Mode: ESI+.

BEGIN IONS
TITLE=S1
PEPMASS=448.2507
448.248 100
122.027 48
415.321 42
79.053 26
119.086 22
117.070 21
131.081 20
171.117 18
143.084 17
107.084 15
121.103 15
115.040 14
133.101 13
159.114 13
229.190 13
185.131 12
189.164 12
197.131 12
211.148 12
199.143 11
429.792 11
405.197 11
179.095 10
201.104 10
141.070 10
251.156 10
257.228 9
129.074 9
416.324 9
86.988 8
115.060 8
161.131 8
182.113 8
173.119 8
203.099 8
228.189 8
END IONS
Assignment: Tentative composition C25H38NO4S+. RT = 6.6 min

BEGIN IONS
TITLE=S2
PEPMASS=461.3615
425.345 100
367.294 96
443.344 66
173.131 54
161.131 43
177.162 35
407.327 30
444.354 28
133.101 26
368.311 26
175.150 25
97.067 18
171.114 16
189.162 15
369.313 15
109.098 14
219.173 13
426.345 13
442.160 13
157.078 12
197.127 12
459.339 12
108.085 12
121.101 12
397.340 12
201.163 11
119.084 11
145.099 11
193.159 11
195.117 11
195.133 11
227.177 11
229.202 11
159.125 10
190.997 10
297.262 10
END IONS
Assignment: Tentative composition C29H49O4+. RT = 6.6 min

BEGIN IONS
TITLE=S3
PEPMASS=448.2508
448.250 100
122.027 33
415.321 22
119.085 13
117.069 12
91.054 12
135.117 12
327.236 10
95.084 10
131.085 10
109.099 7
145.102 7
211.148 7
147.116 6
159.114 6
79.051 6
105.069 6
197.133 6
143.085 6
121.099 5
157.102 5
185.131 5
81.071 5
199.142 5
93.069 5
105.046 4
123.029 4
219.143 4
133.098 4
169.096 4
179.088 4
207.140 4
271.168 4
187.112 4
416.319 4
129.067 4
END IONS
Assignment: By mass alone: 169.096 C8H13N2O2+, 147.116 C11H15+, 143.085 C11H11+, 131.085 C10H11+, 119.085 C9H11+, 117.069 C9H9+, 105.069 C8H9+, 95.084 C7H11+, 93.069 C7H9+. No formula scored well. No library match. RT = 6.6 min

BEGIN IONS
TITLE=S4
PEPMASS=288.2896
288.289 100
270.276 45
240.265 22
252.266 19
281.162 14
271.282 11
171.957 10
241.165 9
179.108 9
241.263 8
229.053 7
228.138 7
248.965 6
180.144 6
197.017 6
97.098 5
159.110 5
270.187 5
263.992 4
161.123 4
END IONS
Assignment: Composition C17H38NO2+; not identified further. A better scan would help confirm this. RT = 6.7 min

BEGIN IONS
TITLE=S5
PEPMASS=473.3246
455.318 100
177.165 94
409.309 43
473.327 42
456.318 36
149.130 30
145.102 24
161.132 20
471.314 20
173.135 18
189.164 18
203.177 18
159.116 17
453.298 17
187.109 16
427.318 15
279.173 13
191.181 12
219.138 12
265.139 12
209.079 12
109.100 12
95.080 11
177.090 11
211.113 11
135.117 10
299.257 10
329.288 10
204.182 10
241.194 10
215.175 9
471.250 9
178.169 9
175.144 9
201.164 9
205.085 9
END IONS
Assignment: Tentative composition C29H45O5+. RT = 6.7 min

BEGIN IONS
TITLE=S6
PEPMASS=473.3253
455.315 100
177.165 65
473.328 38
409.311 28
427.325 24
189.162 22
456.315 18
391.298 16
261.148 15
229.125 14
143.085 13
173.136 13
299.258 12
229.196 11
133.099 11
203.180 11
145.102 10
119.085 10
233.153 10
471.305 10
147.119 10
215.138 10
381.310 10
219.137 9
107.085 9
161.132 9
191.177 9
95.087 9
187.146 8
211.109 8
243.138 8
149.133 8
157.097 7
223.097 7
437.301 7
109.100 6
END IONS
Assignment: Composition C29H45O5+; not identified further. A better scan would help confirm this. RT = 6.7 min

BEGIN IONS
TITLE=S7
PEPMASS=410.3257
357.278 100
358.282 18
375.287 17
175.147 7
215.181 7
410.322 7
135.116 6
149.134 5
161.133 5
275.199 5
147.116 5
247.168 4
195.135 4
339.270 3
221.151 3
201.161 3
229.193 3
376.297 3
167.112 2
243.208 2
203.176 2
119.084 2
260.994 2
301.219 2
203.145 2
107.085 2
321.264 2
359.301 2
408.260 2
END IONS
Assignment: [M+NH4]+ of C24H40O4; probably ChenoDeoxyCholic acid, CC(CCC(=O)O)C1CCC2C3C(O)CC4CC(O)CCC4(C)C3CCC12C or a near isomer. Likely class: Steroids and steroid derivatives. A better scan would help confirm this. RT = 6.7 min.
Candidates for C24H40O4 [M+NH4]+, with the chance of each: Deoxycholic acid, CC(CCC(=O)O)C1CCC2C3CCC4CC(O)CCC4(C)C3CC(O)C12C 0.30 | ChenoDeoxyCholic acid, CC(CCC(=O)O)C1CCC2C3C(O)CC4CC(O)CCC4(C)C3CCC12C 0.08 | Hyodeoxycholic acid, CC(CCC(=O)O)C1CCC2C3CC(O)C4CC(O)CCC4(C)C3CCC12C 0.08 | CC(CCC(=O)O)C1CCC2C3CCC4CC(O)CCC4(C)C3C(O)CC12C 0.04 | something else 0.50
Fragment ions: 135.116 C10H15+ | 147.116 C11H15+ | 175.147 C13H19+ | 357.278 C24H37O2+ (2 H2O + NH3 lost) | 375.287 C24H39O3+ (H2O + NH3 lost) | 410.322 C24H44NO4+ precursor

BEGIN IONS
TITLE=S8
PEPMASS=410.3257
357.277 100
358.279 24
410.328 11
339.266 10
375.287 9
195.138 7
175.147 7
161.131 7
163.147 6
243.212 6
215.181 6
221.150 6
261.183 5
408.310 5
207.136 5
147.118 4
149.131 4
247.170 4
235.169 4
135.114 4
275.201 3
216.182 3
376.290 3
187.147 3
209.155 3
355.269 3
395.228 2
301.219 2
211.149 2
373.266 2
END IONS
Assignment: [M+NH4]+ of C24H40O4; probably Deoxycholic acid, CC(CCC(=O)O)C1CCC2C3CCC4CC(O)CCC4(C)C3CC(O)C12C or a near isomer. RT = 6.7 min.
Candidates for C24H40O4 [M+NH4]+, with the chance of each: Deoxycholic acid, CC(CCC(=O)O)C1CCC2C3CCC4CC(O)CCC4(C)C3CC(O)C12C 0.39 | Hyodeoxycholic acid, CC(CCC(=O)O)C1CCC2C3CC(O)C4CC(O)CCC4(C)C3CCC12C 0.08 | ChenoDeoxyCholic acid, CC(CCC(=O)O)C1CCC2C3C(O)CC4CC(O)CCC4(C)C3CCC12C 0.08 | CC(CCC(=O)O)C1CCC2C3CCC4CC(O)CCC4(C)C3C(O)CC12C 0.04 | 11beta,12beta-Dihydroxy-5beta-cholan-24-oic Acid, CC(CCC(=O)O)C1CCC2C3CCC4CCCCC4(C)C3C(O)C(O)C12C 0.04 | something else 0.37
Fragment ions: 161.131 C12H17+ | 163.147 C12H19+ | 175.147 C13H19+ | 195.138 C12H19O2+ | 339.266 C24H35O+ (H9NO3 lost) | 357.277 C24H37O2+ (2 H2O + NH3 lost) | 375.287 C24H39O3+ (H2O + NH3 lost) | 410.328 C24H44NO4+ precursor

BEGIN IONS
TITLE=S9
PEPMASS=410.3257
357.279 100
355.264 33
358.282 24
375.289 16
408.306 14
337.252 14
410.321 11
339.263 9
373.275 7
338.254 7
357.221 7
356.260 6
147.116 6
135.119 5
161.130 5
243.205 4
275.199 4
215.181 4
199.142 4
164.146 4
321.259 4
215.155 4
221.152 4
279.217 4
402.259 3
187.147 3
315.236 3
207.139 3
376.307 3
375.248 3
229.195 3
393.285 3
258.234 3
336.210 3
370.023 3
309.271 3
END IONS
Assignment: Composition C24H44NO4+; not identified further. A better scan would help confirm this. RT = 6.8 min

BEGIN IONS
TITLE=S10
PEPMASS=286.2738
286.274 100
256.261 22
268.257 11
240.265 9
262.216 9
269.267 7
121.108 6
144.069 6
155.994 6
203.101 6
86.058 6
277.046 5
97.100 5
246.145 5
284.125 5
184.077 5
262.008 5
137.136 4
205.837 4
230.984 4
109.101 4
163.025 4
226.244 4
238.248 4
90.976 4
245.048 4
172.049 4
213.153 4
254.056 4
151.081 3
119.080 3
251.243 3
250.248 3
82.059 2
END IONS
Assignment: Composition C17H36NO2+; not identified further. RT = 6.8 min

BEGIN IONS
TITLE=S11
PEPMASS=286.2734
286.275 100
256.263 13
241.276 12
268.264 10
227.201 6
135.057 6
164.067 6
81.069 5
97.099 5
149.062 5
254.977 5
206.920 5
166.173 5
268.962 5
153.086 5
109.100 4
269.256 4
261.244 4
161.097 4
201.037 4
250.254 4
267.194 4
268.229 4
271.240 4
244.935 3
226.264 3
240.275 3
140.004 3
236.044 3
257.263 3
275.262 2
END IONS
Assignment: Mass differences fit CH2O to 256.263. No formula scored well. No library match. RT = 6.8 min

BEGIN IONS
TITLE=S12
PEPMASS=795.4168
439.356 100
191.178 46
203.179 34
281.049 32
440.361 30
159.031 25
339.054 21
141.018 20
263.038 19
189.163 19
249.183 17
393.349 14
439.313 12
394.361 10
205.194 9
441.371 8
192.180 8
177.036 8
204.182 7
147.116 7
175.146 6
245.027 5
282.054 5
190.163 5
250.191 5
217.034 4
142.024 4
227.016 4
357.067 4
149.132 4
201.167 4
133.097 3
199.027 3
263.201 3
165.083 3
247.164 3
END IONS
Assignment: Tentatively Betavulgaroside IV, CC1(C)CCC2(C(=O)O)CCC3(C)C(=CCC4C5(C)CCC(OC6OC(C(=O)O)C(O)C(OC(OCC(=O)O)C(O)C(=O)O)C6O)C(C)(C)C5CCC43C)C2C1 or a related isomer (C41H62O15, [M+H]+). RT = 6.8 min.
Candidates for C41H62O15 [M+H]+, with the chance of each: Betavulgaroside IV, CC1(C)CCC2(C(=O)O)CCC3(C)C(=CCC4C5(C)CCC(OC6OC(C(=O)O)C(O)C(OC(OCC(=O)O)C(O)C(=O)O)C6O)C(C)(C)C5CCC43C)C2C1 0.66 | something else 0.34
Fragment ions: 141.018 C6H5O4+ | 147.116 C11H15+ | 175.146 C13H19+ | 189.163 C14H21+ | 191.178 C14H23+ | 203.179 C15H23+ | 205.194 C15H25+ | 217.034 C8H9O7+ | 249.183 C16H25O2+ | 263.038 C9H11O9+ | 281.049 C9H13O10+ | 339.054 C11H15O12+ | 393.349 C29H45+ | 439.356 C30H47O2+ | 441.371 C30H49O2+

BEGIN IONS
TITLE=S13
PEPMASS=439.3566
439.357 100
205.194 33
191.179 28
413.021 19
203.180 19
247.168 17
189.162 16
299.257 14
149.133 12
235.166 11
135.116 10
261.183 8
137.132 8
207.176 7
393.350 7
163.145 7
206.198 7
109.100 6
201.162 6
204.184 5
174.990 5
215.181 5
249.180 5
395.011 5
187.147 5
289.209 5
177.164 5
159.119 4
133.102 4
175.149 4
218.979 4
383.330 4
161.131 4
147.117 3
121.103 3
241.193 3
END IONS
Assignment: Composition C30H47O2+; not identified further. A better scan would help confirm this. RT = 6.8 min

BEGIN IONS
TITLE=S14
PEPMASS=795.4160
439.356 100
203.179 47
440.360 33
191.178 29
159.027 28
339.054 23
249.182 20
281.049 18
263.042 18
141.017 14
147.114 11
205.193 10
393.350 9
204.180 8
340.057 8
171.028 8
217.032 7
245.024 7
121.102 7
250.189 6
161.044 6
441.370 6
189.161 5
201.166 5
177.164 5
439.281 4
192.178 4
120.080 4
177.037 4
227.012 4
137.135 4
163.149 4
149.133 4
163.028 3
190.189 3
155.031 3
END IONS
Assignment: Tentatively Betavulgaroside IV, CC1(C)CCC2(C(=O)O)CCC3(C)C(=CCC4C5(C)CCC(OC6OC(C(=O)O)C(O)C(OC(OCC(=O)O)C(O)C(=O)O)C6O)C(C)(C)C5CCC43C)C2C1 or a related isomer (C41H62O15, [M+H]+). RT = 6.8 min.
Candidates for C41H62O15 [M+H]+, with the chance of each: Betavulgaroside IV, CC1(C)CCC2(C(=O)O)CCC3(C)C(=CCC4C5(C)CCC(OC6OC(C(=O)O)C(O)C(OC(OCC(=O)O)C(O)C(=O)O)C6O)C(C)(C)C5CCC43C)C2C1 0.67 | something else 0.33
Fragment ions: 141.017 C6H5O4+ | 159.027 C6H7O5+ | 161.044 C6H9O5+ | 171.028 C7H7O5+ | 191.178 C14H23+ | 203.179 C15H23+ | 205.193 C15H25+ | 281.049 C9H13O10+ | 339.054 C11H15O12+ | 393.350 C29H45+ | 439.281 C28H39O4+ | 439.356 C30H47O2+ | 441.370 C30H49O2+

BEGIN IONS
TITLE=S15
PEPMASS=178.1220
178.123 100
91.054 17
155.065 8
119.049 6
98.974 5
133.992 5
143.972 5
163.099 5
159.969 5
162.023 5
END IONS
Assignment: Ion C11H16NO+, likely [M+H]+ of C11H15NO; structure open. RT = 6.8 min

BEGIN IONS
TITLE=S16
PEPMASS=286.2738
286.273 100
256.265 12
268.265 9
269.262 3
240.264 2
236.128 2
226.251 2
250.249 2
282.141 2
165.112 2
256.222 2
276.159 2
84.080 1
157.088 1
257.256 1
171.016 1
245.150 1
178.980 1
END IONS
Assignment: Ion C17H36NO2+, likely [M+H]+ of C17H35NO2; structure open. RT = 6.8 min

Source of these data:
Source: Mus musculus
Instrument: maXis
Preparation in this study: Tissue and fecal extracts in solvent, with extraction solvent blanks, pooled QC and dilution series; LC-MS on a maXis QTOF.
Data set: CalTech murine model autism study
